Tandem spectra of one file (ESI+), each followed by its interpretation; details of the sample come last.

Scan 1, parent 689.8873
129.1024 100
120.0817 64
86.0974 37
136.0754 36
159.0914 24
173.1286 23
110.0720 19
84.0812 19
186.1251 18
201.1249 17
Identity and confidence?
By mass alone: 86.0974 C5H12N+, 84.0812 C5H10N+. Often a marker: 86.0974 (leucine or isoleucine immonium), 84.0812 (lysine or pipecolate immonium); isomers are possible. Elutes at 4.1 min.

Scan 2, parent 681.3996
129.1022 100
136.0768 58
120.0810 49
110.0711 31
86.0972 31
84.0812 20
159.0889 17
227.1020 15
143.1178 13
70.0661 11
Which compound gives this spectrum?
By mass alone: 110.0711 C5H8N3+, 86.0972 C5H12N+, 84.0812 C5H10N+, 70.0661 C4H8N+. Often a marker: 110.0711 (histidine immonium), 86.0972 (leucine or isoleucine immonium), 84.0812 (lysine or pipecolate immonium); isomers are possible. Elutes at 4.1 min.

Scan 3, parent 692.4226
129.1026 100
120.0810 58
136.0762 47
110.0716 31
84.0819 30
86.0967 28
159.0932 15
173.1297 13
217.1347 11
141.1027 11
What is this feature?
By mass alone: 141.1027 C7H13N2O+, 110.0716 C5H8N3+, 86.0967 C5H12N+. Often a marker: 110.0716 (histidine immonium), 86.0967 (leucine or isoleucine immonium); isomers are possible. Elutes at 4.1 min.

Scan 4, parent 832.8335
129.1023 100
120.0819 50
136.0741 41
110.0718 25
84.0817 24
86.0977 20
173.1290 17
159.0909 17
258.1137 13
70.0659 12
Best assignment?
By mass alone: 110.0718 C5H8N3+, 84.0817 C5H10N+, 70.0659 C4H8N+. Often a marker: 110.0718 (histidine immonium), 84.0817 (lysine or pipecolate immonium); isomers are possible. Elutes at 4.1 min.

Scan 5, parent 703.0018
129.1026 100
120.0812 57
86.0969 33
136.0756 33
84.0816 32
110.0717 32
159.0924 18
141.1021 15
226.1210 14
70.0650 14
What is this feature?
By mass alone: 110.0717 C5H8N3+, 86.0969 C5H12N+, 84.0816 C5H10N+, 70.0650 C4H8N+. Often a marker: 110.0717 (histidine immonium), 86.0969 (leucine or isoleucine immonium), 84.0816 (lysine or pipecolate immonium); isomers are possible. Elutes at 4.2 min.

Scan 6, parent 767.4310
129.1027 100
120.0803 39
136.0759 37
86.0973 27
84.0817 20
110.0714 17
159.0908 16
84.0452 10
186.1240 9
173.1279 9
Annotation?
By mass alone: 110.0714 C5H8N3+, 86.0973 C5H12N+, 84.0817 C5H10N+, 84.0452 C4H6NO+. Often a marker: 110.0714 (histidine immonium), 86.0973 (leucine or isoleucine immonium), 84.0817 (lysine or pipecolate immonium); isomers are possible. Elutes at 4.2 min.

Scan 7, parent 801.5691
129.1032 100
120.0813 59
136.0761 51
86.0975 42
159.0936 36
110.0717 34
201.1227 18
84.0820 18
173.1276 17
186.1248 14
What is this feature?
By mass alone: 110.0717 C5H8N3+, 86.0975 C5H12N+. Often a marker: 110.0717 (histidine immonium), 86.0975 (leucine or isoleucine immonium); isomers are possible. Elutes at 4.2 min.

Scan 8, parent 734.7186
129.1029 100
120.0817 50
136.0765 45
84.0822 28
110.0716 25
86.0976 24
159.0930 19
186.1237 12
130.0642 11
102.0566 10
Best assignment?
By mass alone: 110.0716 C5H8N3+. Often a marker: 110.0716 (histidine immonium); isomers are possible. Elutes at 4.2 min.

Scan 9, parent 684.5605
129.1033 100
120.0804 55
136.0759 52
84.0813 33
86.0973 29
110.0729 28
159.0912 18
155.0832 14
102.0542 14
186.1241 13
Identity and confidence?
By mass alone: 86.0973 C5H12N+, 84.0813 C5H10N+. Often a marker: 86.0973 (leucine or isoleucine immonium), 84.0813 (lysine or pipecolate immonium); isomers are possible. Elutes at 4.2 min.

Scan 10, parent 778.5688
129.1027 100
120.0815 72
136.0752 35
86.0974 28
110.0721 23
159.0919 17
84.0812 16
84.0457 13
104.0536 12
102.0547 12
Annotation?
By mass alone: 102.0547 C4H8NO2+, 86.0974 C5H12N+, 84.0812 C5H10N+. Often a marker: 86.0974 (leucine or isoleucine immonium), 84.0812 (lysine or pipecolate immonium); isomers are possible. Elutes at 4.2 min.

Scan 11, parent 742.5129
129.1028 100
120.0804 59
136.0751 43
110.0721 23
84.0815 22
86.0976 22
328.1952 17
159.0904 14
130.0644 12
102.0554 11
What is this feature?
By mass alone: 102.0554 C4H8NO2+, 84.0815 C5H10N+. Often a marker: 84.0815 (lysine or pipecolate immonium); isomers are possible. Elutes at 4.2 min.

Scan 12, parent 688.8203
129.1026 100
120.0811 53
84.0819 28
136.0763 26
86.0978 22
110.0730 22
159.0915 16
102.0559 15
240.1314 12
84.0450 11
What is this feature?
By mass alone: 102.0559 C4H8NO2+, 84.0450 C4H6NO+. Elutes at 4.3 min.

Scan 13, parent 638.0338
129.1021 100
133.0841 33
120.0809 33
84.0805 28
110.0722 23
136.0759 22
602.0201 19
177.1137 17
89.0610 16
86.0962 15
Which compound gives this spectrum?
By mass alone: 86.0962 C5H12N+, 84.0805 C5H10N+. Often a marker: 86.0962 (leucine or isoleucine immonium), 84.0805 (lysine or pipecolate immonium); isomers are possible. Elutes at 4.4 min.

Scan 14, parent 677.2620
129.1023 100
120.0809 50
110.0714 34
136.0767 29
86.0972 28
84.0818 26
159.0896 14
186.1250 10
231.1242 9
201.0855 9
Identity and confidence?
By mass alone: 110.0714 C5H8N3+, 86.0972 C5H12N+, 84.0818 C5H10N+. Often a marker: 110.0714 (histidine immonium), 86.0972 (leucine or isoleucine immonium), 84.0818 (lysine or pipecolate immonium); isomers are possible. Elutes at 4.4 min.

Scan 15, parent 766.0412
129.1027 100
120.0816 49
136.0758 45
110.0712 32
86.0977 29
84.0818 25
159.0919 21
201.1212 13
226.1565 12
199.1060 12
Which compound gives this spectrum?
By mass alone: 110.0712 C5H8N3+, 84.0818 C5H10N+. Often a marker: 110.0712 (histidine immonium), 84.0818 (lysine or pipecolate immonium); isomers are possible. Elutes at 4.4 min.

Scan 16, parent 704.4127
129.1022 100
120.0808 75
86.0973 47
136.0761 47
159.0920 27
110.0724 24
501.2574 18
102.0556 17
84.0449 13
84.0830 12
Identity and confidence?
By mass alone: 102.0556 C4H8NO2+, 86.0973 C5H12N+, 84.0449 C4H6NO+. Often a marker: 86.0973 (leucine or isoleucine immonium); isomers are possible. Elutes at 4.5 min.

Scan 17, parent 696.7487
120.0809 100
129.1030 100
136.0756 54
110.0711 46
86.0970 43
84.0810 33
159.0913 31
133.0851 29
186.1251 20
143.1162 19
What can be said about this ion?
By mass alone: 110.0711 C5H8N3+, 86.0970 C5H12N+, 84.0810 C5H10N+. Often a marker: 110.0711 (histidine immonium), 86.0970 (leucine or isoleucine immonium), 84.0810 (lysine or pipecolate immonium); isomers are possible. Elutes at 4.5 min.

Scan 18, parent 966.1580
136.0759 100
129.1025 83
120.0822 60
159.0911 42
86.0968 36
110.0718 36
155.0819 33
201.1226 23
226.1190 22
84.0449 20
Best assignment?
By mass alone: 110.0718 C5H8N3+, 86.0968 C5H12N+, 84.0449 C4H6NO+. Often a marker: 110.0718 (histidine immonium), 86.0968 (leucine or isoleucine immonium), 84.0449 (glutamate or glutamine fragment); isomers are possible. Elutes at 4.5 min.

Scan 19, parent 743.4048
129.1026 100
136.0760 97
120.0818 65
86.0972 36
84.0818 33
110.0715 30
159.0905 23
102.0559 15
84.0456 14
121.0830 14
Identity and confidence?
By mass alone: 110.0715 C5H8N3+, 102.0559 C4H8NO2+, 86.0972 C5H12N+, 84.0818 C5H10N+. Often a marker: 110.0715 (histidine immonium), 86.0972 (leucine or isoleucine immonium), 84.0818 (lysine or pipecolate immonium); isomers are possible. Elutes at 4.5 min.

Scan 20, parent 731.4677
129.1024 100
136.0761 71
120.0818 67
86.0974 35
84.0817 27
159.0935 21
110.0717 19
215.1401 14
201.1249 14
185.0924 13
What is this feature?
By mass alone: 110.0717 C5H8N3+, 86.0974 C5H12N+, 84.0817 C5H10N+. Often a marker: 110.0717 (histidine immonium), 86.0974 (leucine or isoleucine immonium), 84.0817 (lysine or pipecolate immonium); isomers are possible. Elutes at 4.5 min.

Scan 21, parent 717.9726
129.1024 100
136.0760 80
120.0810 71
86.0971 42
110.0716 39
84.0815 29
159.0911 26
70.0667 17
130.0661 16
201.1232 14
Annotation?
By mass alone: 130.0661 C9H8N+, 110.0716 C5H8N3+, 86.0971 C5H12N+, 84.0815 C5H10N+. Often a marker: 130.0661 (indole methylene), 110.0716 (histidine immonium), 86.0971 (leucine or isoleucine immonium); isomers are possible. Elutes at 4.6 min.

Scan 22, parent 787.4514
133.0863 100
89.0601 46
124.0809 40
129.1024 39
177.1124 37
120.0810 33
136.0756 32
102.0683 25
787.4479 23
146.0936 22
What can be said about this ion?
By mass alone: 89.0601 C4H9O2+. Often a marker: 89.0601 (polyethylene glycol unit); isomers are possible. Elutes at 4.7 min.

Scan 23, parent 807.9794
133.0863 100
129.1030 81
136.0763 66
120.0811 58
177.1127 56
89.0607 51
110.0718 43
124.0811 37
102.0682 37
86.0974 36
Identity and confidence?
By mass alone: 133.0863 C6H13O3+, 110.0718 C5H8N3+, 89.0607 C4H9O2+, 86.0974 C5H12N+. Often a marker: 133.0863 (polyethylene glycol unit), 110.0718 (histidine immonium), 89.0607 (polyethylene glycol unit); isomers are possible. Elutes at 4.8 min.

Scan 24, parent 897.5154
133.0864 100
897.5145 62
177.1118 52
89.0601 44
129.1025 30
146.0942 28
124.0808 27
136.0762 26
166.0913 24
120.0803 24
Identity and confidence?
By mass alone: 133.0864 C6H13O3+, 89.0601 C4H9O2+. Often a marker: 133.0864 (polyethylene glycol unit), 89.0601 (polyethylene glycol unit); isomers are possible. Elutes at 4.8 min.

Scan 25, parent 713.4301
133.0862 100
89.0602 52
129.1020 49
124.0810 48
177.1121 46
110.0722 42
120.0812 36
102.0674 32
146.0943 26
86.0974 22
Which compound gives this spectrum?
By mass alone: 89.0602 C4H9O2+, 86.0974 C5H12N+. Often a marker: 89.0602 (polyethylene glycol unit), 86.0974 (leucine or isoleucine immonium); isomers are possible. Elutes at 4.8 min.

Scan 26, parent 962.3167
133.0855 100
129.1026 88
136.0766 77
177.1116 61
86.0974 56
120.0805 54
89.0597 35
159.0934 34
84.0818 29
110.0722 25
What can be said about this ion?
By mass alone: 89.0597 C4H9O2+, 86.0974 C5H12N+, 84.0818 C5H10N+. Often a marker: 89.0597 (polyethylene glycol unit), 86.0974 (leucine or isoleucine immonium), 84.0818 (lysine or pipecolate immonium); isomers are possible. Elutes at 4.9 min.

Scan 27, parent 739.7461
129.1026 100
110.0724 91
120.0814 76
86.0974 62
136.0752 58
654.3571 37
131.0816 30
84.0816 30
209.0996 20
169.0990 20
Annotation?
By mass alone: 131.0816 C5H11N2O2+, 86.0974 C5H12N+, 84.0816 C5H10N+. Often a marker: 86.0974 (leucine or isoleucine immonium), 84.0816 (lysine or pipecolate immonium); isomers are possible. Ranked ion formulas (unconfirmed): C50H95N2O+, score 0.30. Elutes at 4.9 min.

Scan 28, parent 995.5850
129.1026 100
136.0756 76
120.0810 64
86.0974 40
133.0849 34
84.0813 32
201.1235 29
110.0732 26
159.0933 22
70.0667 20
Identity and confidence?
By mass alone: 86.0974 C5H12N+, 84.0813 C5H10N+. Often a marker: 86.0974 (leucine or isoleucine immonium), 84.0813 (lysine or pipecolate immonium); isomers are possible. Elutes at 4.9 min.

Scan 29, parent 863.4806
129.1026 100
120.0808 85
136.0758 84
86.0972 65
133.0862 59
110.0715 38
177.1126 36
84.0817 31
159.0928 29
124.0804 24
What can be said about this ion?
By mass alone: 110.0715 C5H8N3+, 86.0972 C5H12N+, 84.0817 C5H10N+. Often a marker: 110.0715 (histidine immonium), 86.0972 (leucine or isoleucine immonium), 84.0817 (lysine or pipecolate immonium); isomers are possible. Elutes at 4.9 min.

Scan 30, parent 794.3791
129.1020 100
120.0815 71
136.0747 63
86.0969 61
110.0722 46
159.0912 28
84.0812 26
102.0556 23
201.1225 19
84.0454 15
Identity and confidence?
By mass alone: 102.0556 C4H8NO2+, 86.0969 C5H12N+, 84.0812 C5H10N+, 84.0454 C4H6NO+. Often a marker: 86.0969 (leucine or isoleucine immonium), 84.0812 (lysine or pipecolate immonium), 84.0454 (glutamate or glutamine fragment); isomers are possible. Elutes at 4.9 min.

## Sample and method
Source: Homo sapiens
MS platform: impact
Clinical group: inflammatory bowel disease
Material: intestinal biopsy
Keywords: IBD, Biopsy, GNPS, metabolomics
Repository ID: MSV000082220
